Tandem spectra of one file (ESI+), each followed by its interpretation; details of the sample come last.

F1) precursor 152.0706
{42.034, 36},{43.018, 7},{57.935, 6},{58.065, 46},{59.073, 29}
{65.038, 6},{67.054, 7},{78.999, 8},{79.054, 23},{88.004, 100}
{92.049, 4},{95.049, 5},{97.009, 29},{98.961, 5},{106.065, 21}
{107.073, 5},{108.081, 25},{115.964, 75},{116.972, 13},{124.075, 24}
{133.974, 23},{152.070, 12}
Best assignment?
Best ion formula, uncertain: C8H10NO2+. Much of the strong signal is not assigned to this ion. It comes off at 11.6 min. Energy setting: 45.

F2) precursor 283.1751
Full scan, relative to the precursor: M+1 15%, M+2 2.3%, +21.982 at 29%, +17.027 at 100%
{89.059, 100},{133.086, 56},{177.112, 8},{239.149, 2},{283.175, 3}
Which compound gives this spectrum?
[M+H]+ of C12H26O7, probably Hexaethylene glycol, OCCOCCOCCOCCOCCOCCO. Likely class: Organooxygen compounds. Estimated probability 0.83. It comes off at 9.8 min. Energy setting: 20.
Annotated peaks: 89.059 = C4H9O2+ (*CCOCCO) | 133.086 = C6H13O3+ (*CCOCCOCCO) | 177.112 = C8H17O4+ (*CCOCCOCCOCCO) | 283.175 = precursor
Ranked candidates for C12H26O7 [M+H]+: Hexaethylene glycol, OCCOCCOCCOCCOCCOCCO: 0.83 | other: 0.17

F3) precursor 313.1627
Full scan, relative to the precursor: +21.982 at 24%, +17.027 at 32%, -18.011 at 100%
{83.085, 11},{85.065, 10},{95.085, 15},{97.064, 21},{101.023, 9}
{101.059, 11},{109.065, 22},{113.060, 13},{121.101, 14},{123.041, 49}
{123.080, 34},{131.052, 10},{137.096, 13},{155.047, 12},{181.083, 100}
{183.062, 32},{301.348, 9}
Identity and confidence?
Small ions: 137.096 C9H13O+, 123.080 C8H11O+, 121.101 C9H13+, 113.060 C6H9O2+, 109.065 C7H9O+, 101.059 C5H9O2+, 101.023 C4H5O3+, 97.064 C6H9O+, 95.085 C7H11+, 85.065 C5H9O+, 83.085 C6H11+. Formula: undetermined. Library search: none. It comes off at 11.8 min. Energy setting: 35.

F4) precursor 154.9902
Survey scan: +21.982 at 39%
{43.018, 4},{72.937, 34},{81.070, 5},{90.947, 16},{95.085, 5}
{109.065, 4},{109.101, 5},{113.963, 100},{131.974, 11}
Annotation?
Reads as inorganic or metal-containing ion. Estimated probability 0.80. It comes off at 9.8 min. Energy setting: 20.

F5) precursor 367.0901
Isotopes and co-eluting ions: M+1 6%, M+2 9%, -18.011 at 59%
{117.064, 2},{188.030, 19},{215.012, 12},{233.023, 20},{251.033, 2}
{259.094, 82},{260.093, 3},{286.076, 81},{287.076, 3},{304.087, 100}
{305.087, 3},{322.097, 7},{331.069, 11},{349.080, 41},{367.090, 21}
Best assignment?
Mass differences fit H2O to 349.080, 2 H2O to 331.069. Formula: undetermined. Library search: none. It comes off at 9.1 min. Energy setting: 20.

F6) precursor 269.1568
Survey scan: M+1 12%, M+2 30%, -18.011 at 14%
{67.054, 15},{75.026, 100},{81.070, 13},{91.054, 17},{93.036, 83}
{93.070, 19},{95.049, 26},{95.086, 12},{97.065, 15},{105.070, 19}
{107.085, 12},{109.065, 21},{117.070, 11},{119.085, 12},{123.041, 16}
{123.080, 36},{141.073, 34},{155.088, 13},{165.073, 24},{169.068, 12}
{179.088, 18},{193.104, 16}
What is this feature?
Candidate ion formulas, none certain: C15H25O2S+ 0.65. Under C15H25O2S+: fragment formulas: 193.104 C12H17S+, 179.088 C11H15S+, 169.068 C9H13OS+, 165.073 C10H13S+, 155.088 C9H15S+, 141.073 C8H13S+, 123.080 C8H11O+, 119.085 C9H11+, 117.070 C9H9+, 109.065 C7H9O+, 107.085 C8H11+, 105.070 C8H9+, 97.065 C6H9O+, 95.086 C7H11+, 95.049 C6H7O+, 93.070 C7H9+, 93.036 C3H9OS+, 91.054 C7H7+, 81.070 C6H9+, 75.026 C3H7S+, 67.054 C5H7+. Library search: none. It comes off at 11.1 min. Energy setting: 35.

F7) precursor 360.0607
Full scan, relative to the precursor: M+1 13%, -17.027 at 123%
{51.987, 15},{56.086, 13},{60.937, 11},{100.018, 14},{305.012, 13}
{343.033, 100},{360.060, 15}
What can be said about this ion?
Mass differences fit NH3 to 343.033. Candidate ion formulas, none certain: C10H20NO9P2+ 0.30. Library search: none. It comes off at 9.7 min. Energy setting: 20.

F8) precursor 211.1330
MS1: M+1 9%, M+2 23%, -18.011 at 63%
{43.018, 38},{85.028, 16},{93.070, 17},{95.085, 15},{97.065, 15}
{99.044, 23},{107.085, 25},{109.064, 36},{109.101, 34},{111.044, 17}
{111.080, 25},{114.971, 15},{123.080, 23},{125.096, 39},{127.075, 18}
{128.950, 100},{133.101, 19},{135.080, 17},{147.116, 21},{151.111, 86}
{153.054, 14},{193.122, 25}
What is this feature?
C12H19O3+; most likely C12H18O3 as [M+H]+. No structure assigned. Estimated probability 0.72. It comes off at 11.7 min. Energy setting: 20.
Annotated peaks: 43.018 = C2H3O+ | 85.028 = C4H5O2+ | 93.070 = C7H9+ | 95.085 = C7H11+ | 97.065 = C6H9O+ | 99.044 = C5H7O2+ | 107.085 = C8H11+ | 109.064 = C7H9O+ | 109.101 = C8H13+ | 111.044 = C6H7O2+ | 111.080 = C7H11O+ | 123.080 = C8H11O+ (loss of C4H8O2) | 125.096 = C8H13O+ (loss of C4H6O2) | 127.075 = C7H11O2+ (loss of C5H8O) | 133.101 = C10H13+ (loss of C2H6O3) | 135.080 = C9H11O+ (loss of C3H8O2) | 147.116 = C11H15+ (loss of CH2O2 + H2O) | 151.111 = C10H15O+ (loss of C2H4O2) | 153.054 = C8H9O3+ (loss of C4H10) | 193.122 = C12H17O2+ (loss of H2O)

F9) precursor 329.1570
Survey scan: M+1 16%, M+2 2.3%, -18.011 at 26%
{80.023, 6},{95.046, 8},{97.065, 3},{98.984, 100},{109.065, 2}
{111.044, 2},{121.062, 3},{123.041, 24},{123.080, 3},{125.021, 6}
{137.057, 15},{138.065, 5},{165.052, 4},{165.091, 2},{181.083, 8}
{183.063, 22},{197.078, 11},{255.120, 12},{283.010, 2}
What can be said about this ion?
Candidate ion formulas, none certain: C14H26NaO7+ 0.24. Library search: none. It comes off at 11.2 min. Energy setting: 35.

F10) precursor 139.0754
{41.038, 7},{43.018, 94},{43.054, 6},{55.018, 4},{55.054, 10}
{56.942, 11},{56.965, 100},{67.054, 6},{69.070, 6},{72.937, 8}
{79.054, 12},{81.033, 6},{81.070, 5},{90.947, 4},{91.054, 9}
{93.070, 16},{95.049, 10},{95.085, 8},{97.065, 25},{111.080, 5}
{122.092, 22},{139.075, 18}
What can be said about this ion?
C8H11O2+; most likely C8H10O2 as [M+H]+. No structure assigned. Estimated probability 0.92. The spectrum may be mixed. It comes off at 11.6 min. Energy setting: 35.
Annotated peaks: 41.038 = C3H5+ (loss of C5H6O2) | 43.018 = C2H3O+ (loss of C6H8O) | 43.054 = C3H7+ (loss of C5H4O2) | 55.018 = C3H3O+ (loss of C5H8O) | 55.054 = C4H7+ (loss of C4H4O2) | 67.054 = C5H7+ (loss of C3H4O2) | 69.070 = C5H9+ (loss of C3H2O2) | 79.054 = C6H7+ (loss of C2H4O2) | 81.033 = C5H5O+ (loss of C3H6O) | 81.070 = C6H9+ (loss of C2H2O2) | 91.054 = C7H7+ (loss of CH4O2) | 93.070 = C7H9+ (loss of CH2O2) | 95.049 = C6H7O+ (loss of C2H4O) | 95.085 = C7H11+ (loss of CO2) | 97.065 = C6H9O+ (loss of C2H2O) | 111.080 = C7H11O+ (loss of CO) | 139.075 = precursor
Ranked candidates for C8H10O2 [M+H]+: 3-Acetyl-2,5-dimethylfuran, CC(=O)c1cc(C)oc1C: 0.36 | 2-Acetyl-3,5-dimethylfuran, CC(=O)c1oc(C)cc1C: 0.04 | 1-(4-methylfuran-2-yl)propan-2-one, CC(=O)Cc1cc(C)co1: 0.03 | other: 0.57

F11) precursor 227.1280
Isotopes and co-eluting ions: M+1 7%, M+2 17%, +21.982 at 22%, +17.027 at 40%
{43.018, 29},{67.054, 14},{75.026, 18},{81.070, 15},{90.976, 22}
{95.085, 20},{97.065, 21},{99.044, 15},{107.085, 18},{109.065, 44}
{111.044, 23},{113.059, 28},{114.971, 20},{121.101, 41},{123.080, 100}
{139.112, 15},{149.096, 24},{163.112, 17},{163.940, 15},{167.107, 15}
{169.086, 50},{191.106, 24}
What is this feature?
C12H19O4+; most likely C12H18O4 as [M+H]+. No structure assigned. Estimated probability 0.72. It comes off at 11.4 min. Energy setting: 20.
Annotated peaks: 43.018 = C2H3O+ | 67.054 = C5H7+ | 81.070 = C6H9+ | 95.085 = C7H11+ | 97.065 = C6H9O+ | 99.044 = C5H7O2+ | 107.085 = C8H11+ | 109.065 = C7H9O+ | 111.044 = C6H7O2+ | 113.059 = C6H9O2+ | 121.101 = C9H13+ | 123.080 = C8H11O+ | 139.112 = C9H15O+ (loss of C3H4O3) | 149.096 = C10H13O+ (loss of C2H6O3) | 163.112 = C11H15O+ (loss of CH2O2 + H2O) | 167.107 = C10H15O2+ (loss of C2H4O2) | 169.086 = C9H13O3+ (loss of C3H6O) | 191.106 = C12H15O2+ (loss of 2 H2O)

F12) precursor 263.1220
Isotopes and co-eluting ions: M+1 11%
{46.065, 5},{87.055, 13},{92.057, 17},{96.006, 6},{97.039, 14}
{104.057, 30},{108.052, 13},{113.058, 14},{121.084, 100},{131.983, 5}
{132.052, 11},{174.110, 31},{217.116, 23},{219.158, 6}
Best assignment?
Mass differences fit CH2O2 to 217.116. Small ions: 97.039 C4H5N2O+, 87.055 C3H7N2O+. Formula: undetermined. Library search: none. It comes off at 10.1 min. Energy setting: 35.

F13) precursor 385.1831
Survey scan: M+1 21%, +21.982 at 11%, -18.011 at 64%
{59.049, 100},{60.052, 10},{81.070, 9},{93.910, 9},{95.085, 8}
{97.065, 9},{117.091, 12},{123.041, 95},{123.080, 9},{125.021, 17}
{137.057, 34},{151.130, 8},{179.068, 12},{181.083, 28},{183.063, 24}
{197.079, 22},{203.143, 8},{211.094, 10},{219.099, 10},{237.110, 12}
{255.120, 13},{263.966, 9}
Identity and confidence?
C17H30NaO8+; most likely C17H30O8 as [M+Na]+. No structure assigned. Estimated probability 0.77. It comes off at 11.9 min. Energy setting: 35.
Annotated peaks: 59.049 = C3H7O+ | 81.070 = C6H9+ | 95.085 = C7H11+ | 97.065 = C6H9O+ | 117.091 = C6H13O2+ | 123.041 = C5H8NaO2+ | 123.080 = C8H11O+ | 125.021 = C4H6NaO3+ | 137.057 = C6H10NaO2+ | 179.068 = C8H12NaO3+ | 181.083 = C8H14NaO3+ | 183.063 = C7H12NaO4+ | 197.079 = C8H14NaO4+ | 203.143 = C14H19O+ | 211.094 = C9H16NaO4+ | 219.099 = C11H16NaO3+ | 237.110 = C11H18NaO4+ | 255.120 = C11H20NaO5+

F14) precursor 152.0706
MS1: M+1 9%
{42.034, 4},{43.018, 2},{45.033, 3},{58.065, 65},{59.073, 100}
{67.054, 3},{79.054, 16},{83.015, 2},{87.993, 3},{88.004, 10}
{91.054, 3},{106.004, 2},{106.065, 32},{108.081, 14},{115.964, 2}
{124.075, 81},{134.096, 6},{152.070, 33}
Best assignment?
C8H10NO2+; most likely C8H9NO2 as [M+H]+. No structure assigned. It comes off at 9.1 min. Energy setting: 35.

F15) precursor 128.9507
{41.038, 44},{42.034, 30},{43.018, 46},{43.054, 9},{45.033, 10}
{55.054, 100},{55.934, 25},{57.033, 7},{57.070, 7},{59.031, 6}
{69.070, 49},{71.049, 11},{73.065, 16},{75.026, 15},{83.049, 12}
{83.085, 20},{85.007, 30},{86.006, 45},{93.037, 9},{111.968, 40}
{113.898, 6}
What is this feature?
Formula: undetermined. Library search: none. It comes off at 11.3 min. Energy setting: 35.

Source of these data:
Organism: Homo sapiens
MS platform: Thermo Orbitrap Fusion Lumos Tribrid
Method: reversed-phase positive mode
Treatment: untreated control
Material: CAR-T cells
Health: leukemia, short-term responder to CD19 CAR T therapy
Run details: outcome: Short term responders
Study: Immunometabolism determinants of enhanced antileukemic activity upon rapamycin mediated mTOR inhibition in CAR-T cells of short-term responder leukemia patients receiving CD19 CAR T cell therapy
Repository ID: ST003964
